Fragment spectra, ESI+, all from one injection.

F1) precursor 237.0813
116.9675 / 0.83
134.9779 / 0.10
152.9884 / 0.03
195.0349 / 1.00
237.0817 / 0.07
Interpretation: Likely calcium adduct ion: CaC8H21O3S+. Confidence 0.93. Elutes at 37.7 min.

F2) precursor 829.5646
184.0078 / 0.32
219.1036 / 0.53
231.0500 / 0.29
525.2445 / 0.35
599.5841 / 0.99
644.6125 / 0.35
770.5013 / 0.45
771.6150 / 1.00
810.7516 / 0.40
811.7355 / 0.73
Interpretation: Best ion formula, uncertain: C44H82N2O10P+. Elutes at 38.0 min.

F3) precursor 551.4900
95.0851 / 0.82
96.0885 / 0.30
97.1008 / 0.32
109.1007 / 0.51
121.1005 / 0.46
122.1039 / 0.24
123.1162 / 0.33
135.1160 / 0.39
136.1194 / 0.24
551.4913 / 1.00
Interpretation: Low-mass fragments fit 135.1160 C10H15+, 123.1162 C9H15+, 121.1005 C9H13+, 109.1007 C8H13+, 97.1008 C7H13+, 95.0851 C7H11+. Elutes at 38.3 min.

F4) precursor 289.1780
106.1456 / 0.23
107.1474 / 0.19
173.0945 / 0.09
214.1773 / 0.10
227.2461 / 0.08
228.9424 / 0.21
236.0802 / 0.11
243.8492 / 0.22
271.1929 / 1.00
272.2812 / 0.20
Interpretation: Best ion formula, uncertain: C18H25O3+. Much of the strong signal is not assigned to this ion. Elutes at 38.7 min.

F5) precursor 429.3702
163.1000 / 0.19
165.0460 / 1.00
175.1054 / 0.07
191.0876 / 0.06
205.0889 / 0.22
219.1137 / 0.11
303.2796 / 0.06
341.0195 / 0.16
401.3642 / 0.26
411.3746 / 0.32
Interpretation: The ion is C29H49O2+. This scan alone may not settle the call. Much of the strong signal is not assigned to this ion. Elutes at 39.8 min.

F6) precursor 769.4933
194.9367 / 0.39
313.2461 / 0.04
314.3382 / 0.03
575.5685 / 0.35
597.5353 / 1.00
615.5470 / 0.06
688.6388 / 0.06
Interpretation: Best ion formula, uncertain: C40H75NaO10P+. This ion alone may not settle the call. Confidence 0.73. Elutes at 39.8 min.
Assigned peaks: 597.5353 = C37H74O3P+

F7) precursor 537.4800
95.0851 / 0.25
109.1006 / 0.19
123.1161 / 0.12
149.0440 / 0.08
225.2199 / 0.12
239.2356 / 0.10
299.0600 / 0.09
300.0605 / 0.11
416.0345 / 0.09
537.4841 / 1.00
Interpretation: Low-mass fragments fit 123.1161 C9H15+, 109.1006 C8H13+, 95.0851 C7H11+. Elutes at 39.8 min.

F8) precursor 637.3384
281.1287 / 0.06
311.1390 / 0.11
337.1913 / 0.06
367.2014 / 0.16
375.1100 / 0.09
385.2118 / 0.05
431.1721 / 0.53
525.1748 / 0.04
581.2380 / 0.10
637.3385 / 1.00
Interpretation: Tentative formulas, best first: C34H55O7P2+ (score 0.29, explains 85%). Elutes at 39.8 min.

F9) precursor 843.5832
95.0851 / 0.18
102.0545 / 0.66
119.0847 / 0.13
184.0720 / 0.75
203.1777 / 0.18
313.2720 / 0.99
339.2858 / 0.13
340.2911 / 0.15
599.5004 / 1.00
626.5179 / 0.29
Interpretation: Low-mass fragments fit 119.0847 C9H11+, 102.0545 C4H8NO2+, 95.0851 C7H11+. Elutes at 39.8 min.

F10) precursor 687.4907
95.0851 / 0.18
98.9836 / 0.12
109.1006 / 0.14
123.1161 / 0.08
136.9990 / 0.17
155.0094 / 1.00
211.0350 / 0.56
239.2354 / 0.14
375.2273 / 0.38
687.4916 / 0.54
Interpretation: Tentative formulas, best first: C38H72O8P+ (score 0.81, explains 100%). The first would be C38H71O8P as [M+H]+. Under C38H72O8P+: assigned ions: 375.2273 C19H36O5P+, 239.2354 C16H31O+, 211.0350 C6H12O6P+, 155.0094 C3H8O5P+, 136.9990 C3H6O4P+, 123.1161 C9H15+, 109.1006 C8H13+, 98.9836 H4O4P+, 95.0851 C7H11+. Elutes at 40.1 min.

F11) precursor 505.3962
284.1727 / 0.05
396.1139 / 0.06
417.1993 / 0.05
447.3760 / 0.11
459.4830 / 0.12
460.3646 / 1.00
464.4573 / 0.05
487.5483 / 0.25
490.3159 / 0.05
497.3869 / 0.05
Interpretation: Best ion formula, uncertain: C30H53N2O4+. This scan alone may not settle the call. Confidence 0.79. Elutes at 40.3 min.
Structure candidates for C30H52N2O4 [M+H]+, most likely first: N-epsilon-Lithocholyllysine, CC(CCC(=O)NCCCCC(N)C(=O)O)C1CCC2C3CCC4CC(O)CCC4(C)C3CCC12C 11%; none of these 89%
Assigned peaks: 460.3646 = C28H48N2O3+•

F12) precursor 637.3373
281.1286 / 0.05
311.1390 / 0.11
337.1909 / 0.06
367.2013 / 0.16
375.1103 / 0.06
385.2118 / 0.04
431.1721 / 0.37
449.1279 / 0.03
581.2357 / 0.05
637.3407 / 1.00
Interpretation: Tentative formulas, best first: C34H55O7P2+ (score 0.34, explains 87%). Elutes at 40.9 min.

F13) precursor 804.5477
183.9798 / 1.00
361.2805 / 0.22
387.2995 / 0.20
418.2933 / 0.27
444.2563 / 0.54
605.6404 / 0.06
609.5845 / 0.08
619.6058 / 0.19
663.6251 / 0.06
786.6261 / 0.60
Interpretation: Best ion formula, uncertain: C46H79NO8P+. Elutes at 41.5 min.

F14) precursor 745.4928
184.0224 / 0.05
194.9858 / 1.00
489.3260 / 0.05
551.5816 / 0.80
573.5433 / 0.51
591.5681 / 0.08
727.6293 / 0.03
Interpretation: Best ion formula, uncertain: C38H75NaO10P+. This scan alone may not settle the call. Elutes at 42.8 min.

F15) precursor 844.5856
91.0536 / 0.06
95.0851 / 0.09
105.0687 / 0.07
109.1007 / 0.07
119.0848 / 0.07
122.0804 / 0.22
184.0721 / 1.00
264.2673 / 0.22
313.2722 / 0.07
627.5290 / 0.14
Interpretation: Low-mass fragments fit 122.0804 C4H12NO3+, 119.0848 C9H11+, 109.1007 C8H13+, 105.0687 C8H9+, 95.0851 C7H11+, 91.0536 C7H7+. Elutes at 43.4 min.

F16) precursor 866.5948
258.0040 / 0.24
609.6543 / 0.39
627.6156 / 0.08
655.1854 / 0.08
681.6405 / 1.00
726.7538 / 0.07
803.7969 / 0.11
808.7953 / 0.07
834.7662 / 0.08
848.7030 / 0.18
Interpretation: Best ion formula, uncertain: C47H85N3O9P+. This ion alone may not settle the call. Confidence 0.55. Elutes at 43.4 min.
Assigned peaks: 627.6156 = C42H79N2O+; 681.6405 = C46H83NO2+•

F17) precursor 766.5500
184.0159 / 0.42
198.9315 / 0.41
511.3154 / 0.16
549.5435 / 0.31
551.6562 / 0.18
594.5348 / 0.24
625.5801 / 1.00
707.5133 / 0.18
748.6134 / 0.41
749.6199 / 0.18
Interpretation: Best ion formula, uncertain: C40H81NO10P+. This scan alone may not settle the call. Elutes at 43.5 min.

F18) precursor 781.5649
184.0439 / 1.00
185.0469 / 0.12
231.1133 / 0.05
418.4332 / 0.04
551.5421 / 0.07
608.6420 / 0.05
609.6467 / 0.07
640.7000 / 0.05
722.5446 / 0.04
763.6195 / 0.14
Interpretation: Best ion formula, uncertain: C40H82N2O10P+. This ion alone may not settle the call. Confidence 0.53. Elutes at 43.6 min.
Assigned peaks: 184.0439 = C4H10NO7+; 231.1133 = C11H20O3P+

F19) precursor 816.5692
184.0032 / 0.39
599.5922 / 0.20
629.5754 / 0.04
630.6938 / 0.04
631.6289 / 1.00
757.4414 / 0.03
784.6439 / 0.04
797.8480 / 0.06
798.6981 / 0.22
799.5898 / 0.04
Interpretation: Best ion formula, uncertain: C42H84NNaO10P+. This ion alone may not settle the call. Elutes at 43.7 min.

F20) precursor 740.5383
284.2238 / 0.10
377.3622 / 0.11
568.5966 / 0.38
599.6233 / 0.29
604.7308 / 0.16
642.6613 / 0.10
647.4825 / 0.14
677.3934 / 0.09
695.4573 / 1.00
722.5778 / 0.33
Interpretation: Best ion formula, uncertain: C38H79NO10P+. Much of the strong signal is not assigned to this ion. Elutes at 43.7 min.

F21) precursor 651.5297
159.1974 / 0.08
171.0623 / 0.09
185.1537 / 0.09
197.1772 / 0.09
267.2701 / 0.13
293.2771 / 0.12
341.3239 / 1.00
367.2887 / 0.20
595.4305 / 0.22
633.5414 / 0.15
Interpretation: The ion is C43H71O4+. This scan alone may not settle the call. Much of the strong signal is not assigned to this ion. Elutes at 44.2 min.

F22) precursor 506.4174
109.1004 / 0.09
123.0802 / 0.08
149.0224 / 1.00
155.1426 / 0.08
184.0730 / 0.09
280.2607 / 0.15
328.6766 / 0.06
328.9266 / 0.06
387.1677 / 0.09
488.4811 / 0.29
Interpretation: Low-mass fragments fit 155.1426 C10H19O+, 123.0802 C8H11O+, 109.1004 C8H13+. Elutes at 44.6 min.

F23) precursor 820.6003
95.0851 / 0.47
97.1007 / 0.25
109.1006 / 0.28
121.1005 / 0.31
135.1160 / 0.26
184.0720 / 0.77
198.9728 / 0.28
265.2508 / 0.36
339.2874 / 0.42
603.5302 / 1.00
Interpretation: Best ion formula, uncertain: C44H87NO10P+. Confidence 0.76. Elutes at 45.3 min.
Assigned peaks: 95.0851 = C7H11+; 97.1007 = C7H13+; 109.1006 = C8H13+; 121.1005 = C9H13+; 135.1160 = C10H15+; 184.0720 = C5H15NO4P+; 265.2508 = C18H33O+; 339.2874 = C21H39O3+; 603.5302 = C39H71O4+

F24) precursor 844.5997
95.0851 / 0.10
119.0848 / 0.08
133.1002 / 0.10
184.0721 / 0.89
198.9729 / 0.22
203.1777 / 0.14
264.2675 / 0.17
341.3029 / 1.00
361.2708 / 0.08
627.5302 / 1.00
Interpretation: Ion C46H87NO10P+, likely [M+H]+ of C46H86NO10P; structure open. Confidence 0.75. Elutes at 45.7 min.
Assigned peaks: 95.0851 = C7H11+; 119.0848 = C9H11+; 133.1002 = C10H13+; 184.0721 = C5H15NO4P+; 203.1777 = C15H23+; 264.2675 = C18H34N+; 341.3029 = C21H41O3+; 361.2708 = C23H37O3+; 627.5302 = C41H71O4+

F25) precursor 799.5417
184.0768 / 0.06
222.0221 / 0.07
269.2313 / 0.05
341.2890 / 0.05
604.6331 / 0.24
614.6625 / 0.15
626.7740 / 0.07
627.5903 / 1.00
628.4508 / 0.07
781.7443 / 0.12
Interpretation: Best ion formula, uncertain: C44H80O10P+. Elutes at 45.8 min.

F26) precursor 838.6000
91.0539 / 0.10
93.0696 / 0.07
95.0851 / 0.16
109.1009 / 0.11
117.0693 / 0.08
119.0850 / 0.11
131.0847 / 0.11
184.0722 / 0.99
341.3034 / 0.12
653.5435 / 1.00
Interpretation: Low-mass fragments fit 131.0847 C10H11+, 119.0850 C9H11+, 117.0693 C9H9+, 109.1009 C8H13+, 95.0851 C7H11+, 93.0696 C7H9+, 91.0539 C7H7+. Elutes at 46.0 min.

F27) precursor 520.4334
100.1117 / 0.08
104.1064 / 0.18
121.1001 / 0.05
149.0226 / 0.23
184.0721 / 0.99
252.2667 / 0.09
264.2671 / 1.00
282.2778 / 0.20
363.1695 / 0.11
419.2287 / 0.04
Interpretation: Low-mass fragments fit 104.1064 C5H14NO+, 100.1117 C6H14N+. Elutes at 46.2 min.

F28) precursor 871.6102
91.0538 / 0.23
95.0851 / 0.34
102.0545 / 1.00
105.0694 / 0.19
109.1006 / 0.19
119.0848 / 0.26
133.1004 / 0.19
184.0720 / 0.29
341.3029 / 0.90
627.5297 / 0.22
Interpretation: Low-mass fragments fit 133.1004 C10H13+, 119.0848 C9H11+, 109.1006 C8H13+, 105.0694 C8H9+, 102.0545 C4H8NO2+, 95.0851 C7H11+, 91.0538 C7H7+. Elutes at 46.6 min.

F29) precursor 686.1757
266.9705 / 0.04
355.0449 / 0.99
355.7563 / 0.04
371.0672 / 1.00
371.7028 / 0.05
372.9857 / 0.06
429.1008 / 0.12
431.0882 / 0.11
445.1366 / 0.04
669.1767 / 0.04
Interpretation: Likely siloxane background ion. This scan alone may not settle the call. Confidence 0.93. Elutes at 46.7 min.

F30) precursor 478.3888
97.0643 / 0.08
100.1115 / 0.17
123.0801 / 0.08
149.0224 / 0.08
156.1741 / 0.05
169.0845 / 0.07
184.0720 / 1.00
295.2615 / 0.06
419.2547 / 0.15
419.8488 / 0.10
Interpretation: Low-mass fragments fit 156.1741 C10H22N+, 123.0801 C8H11O+, 100.1115 C6H14N+, 97.0643 C6H9O+. Tentative formulas, best first: C26H56NO4S+ (score 0.12, explains 70%). Elutes at 46.8 min.

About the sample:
Source: Mus musculus
Mass spectrometer: LTQ Orbitrap Velos
Sample metadata: time: 7 days; method: lipidomics LC-MS/MS positive mode, LTQ Orbitrap Velos; material: lung
Title: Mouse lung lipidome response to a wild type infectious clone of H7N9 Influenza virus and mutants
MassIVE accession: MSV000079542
